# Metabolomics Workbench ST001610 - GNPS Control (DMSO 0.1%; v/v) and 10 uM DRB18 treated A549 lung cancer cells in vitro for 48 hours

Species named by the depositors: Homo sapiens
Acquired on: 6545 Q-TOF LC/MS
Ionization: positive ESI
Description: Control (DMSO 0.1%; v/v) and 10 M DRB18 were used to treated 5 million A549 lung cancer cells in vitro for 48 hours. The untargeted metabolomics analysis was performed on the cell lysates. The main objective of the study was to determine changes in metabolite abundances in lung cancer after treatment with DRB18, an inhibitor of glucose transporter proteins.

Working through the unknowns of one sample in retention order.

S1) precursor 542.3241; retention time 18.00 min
184.074 100 C5H15NO4P+,
104.107 45 C5H14NO+,
485.265 23 C25H42O7P+,
185.076 12,
86.096 7 C5H12N+,
486.271 4,
146.981 4,
509.384 4,
339.287 4,
125.002 3,
227.124 3
Which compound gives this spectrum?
Likely the lipid LPC 20:5 (C28H48NO7P, [M+H]+). (p = 0.81)

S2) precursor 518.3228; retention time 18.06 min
184.073 100 C5H15NO4P+,
104.107 83 C5H14NO+,
459.253 21,
86.097 8 C5H12N+,
460.252 6,
504.348 5
Best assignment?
Likely formula C26H48NO7P ([M+H]+, ion C26H49NO7P+). Class: Glycerophospholipids. (p = 0.88)

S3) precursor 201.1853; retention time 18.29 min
57.069 100 C4H9+,
89.059 44,
69.069 35,
71.085 22 C5H11+,
145.122 21 C8H17O2+,
139.105 20,
72.090 15,
55.052 14,
103.079 14,
65.035 12,
75.044 12 C3H7O2+,
161.062 10,
57.033 8 C3H5O+,
67.055 4 C5H7+
Which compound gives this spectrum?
[M+H]+ of C12H24O2; a weak lead is Dodecanoic acid, CCCCCCCCCCCC(=O)O or something close to it. (p = 0.59).
Possible structures for C12H24O2 [M+H]+ (probability): Dodecanoic acid, CCCCCCCCCCCC(=O)O 0.59 | something else 0.41

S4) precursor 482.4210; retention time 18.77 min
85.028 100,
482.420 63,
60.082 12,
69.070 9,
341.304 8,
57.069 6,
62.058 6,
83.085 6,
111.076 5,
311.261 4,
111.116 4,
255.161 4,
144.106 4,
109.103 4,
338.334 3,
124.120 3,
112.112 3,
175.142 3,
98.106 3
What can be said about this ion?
Ranked ion formulas (unconfirmed): C29H56NO4+ 0.76. Under C29H56NO4+: main product ions: 341.304 C21H41O3+, 85.028 C4H5O2+, 83.085 C6H11+, 69.070 C5H9+, 60.082 C3H10N+, 57.069 C4H9+.

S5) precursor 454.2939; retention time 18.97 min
85.028 100 C4H5O2+,
313.273 23 C19H37O3+,
60.081 16 C3H10N+,
397.333 11,
57.069 8 C4H9+,
62.060 6 C2H8NO+,
71.085 4 C5H11+,
85.100 4,
86.030 4,
314.276 4,
144.102 4
Best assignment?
Likely the lipid LPE 16:0 (C21H44NO7P, [M+H]+). (p = 0.89)

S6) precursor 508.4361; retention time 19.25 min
508.435 100 C31H58NO4+ (precursor),
85.028 99 C4H5O2+,
60.080 28 C3H10N+,
184.076 23,
104.105 12,
57.071 10,
55.055 8 C4H7+,
111.113 7,
338.270 7 C20H36NO3+,
263.230 7,
227.202 6,
323.102 6,
78.984 6,
220.097 5,
92.059 5,
73.031 5,
136.114 5,
147.120 5,
253.227 5,
81.068 5,
163.151 5,
84.092 5
What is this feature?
Likely the lipid CAR 24:2 (C31H57NO4, [M+H]+). (p = 0.76)

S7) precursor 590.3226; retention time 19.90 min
531.247 100 C27H41NaO7P+,
146.980 97,
104.108 62,
86.095 56 C5H12N+,
532.247 36,
407.252 34 C18H41NaO6P+,
385.269 18,
590.319 17 C30H50NNaO7P+ (precursor),
184.075 10 C12H10NO+,
535.257 9,
533.243 9,
69.070 9 C5H9+,
147.986 8,
95.085 7 C7H11+,
155.015 6,
201.117 6,
87.099 6,
408.249 6,
145.101 5 C11H13+,
183.105 5,
265.242 5,
59.060 5
Identity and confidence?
A weak lead: LPC 22:6, C30H50NO7P, [M+Na]+. (p = 0.59)

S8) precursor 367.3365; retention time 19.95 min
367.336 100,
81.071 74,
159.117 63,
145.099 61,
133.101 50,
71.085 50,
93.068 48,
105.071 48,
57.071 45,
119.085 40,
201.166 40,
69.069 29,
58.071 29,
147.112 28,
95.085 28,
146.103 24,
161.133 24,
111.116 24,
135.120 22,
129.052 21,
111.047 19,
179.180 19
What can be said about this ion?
Ion formula C27H43+; adduct and structure open.

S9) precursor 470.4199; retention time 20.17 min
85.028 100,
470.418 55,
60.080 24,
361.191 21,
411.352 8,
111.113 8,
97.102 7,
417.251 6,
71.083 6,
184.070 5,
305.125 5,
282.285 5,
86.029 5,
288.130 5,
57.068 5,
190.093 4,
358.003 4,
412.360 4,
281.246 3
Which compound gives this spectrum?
Ranked ion formulas (unconfirmed): C28H56NO4+ 0.23. Low-mass fragments fit 85.028 C4H5O2+, 60.080 C3H10N+. Possible markers: 85.028 (the acylcarnitine marker).

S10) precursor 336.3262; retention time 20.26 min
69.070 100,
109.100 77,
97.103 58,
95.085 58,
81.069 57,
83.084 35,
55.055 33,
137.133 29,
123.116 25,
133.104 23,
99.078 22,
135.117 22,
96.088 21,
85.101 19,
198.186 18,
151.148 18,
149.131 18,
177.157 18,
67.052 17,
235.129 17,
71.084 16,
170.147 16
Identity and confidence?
A weak lead: FA 22:2 amide, C22H41NO, [M+H]+.

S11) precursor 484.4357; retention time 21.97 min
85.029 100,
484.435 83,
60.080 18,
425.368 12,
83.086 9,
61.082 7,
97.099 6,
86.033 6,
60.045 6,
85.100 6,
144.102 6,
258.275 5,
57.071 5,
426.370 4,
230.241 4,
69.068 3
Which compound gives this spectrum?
Ranked ion formulas (unconfirmed): C29H58NO4+ 0.75. The first would be C29H57NO4 as [M+H]+. Under C29H58NO4+: main product ions: 144.102 C7H14NO2+, 85.029 C4H5O2+, 83.086 C6H11+, 60.080 C3H10N+, 60.045 C2H6NO+.

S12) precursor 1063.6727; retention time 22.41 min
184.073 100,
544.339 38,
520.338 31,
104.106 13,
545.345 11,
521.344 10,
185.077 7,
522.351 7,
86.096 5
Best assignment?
Low-mass fragments fit 104.106 C5H14NO+, 86.096 C5H12N+.

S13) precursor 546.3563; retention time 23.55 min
546.356 100 C28H53NO7P+ (precursor),
184.072 5 C5H15NO4P+,
326.340 2 C21H44NO+,
484.259 2,
532.240 1,
104.109 1,
361.284 1 C20H42O3P+,
86.097 1 C5H12N+,
528.344 1 C28H51NO6P+,
518.742 1,
544.829 1
Identity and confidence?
Likely the lipid LPC 20:3 (C28H52NO7P, [M+H]+). (p = 0.73)
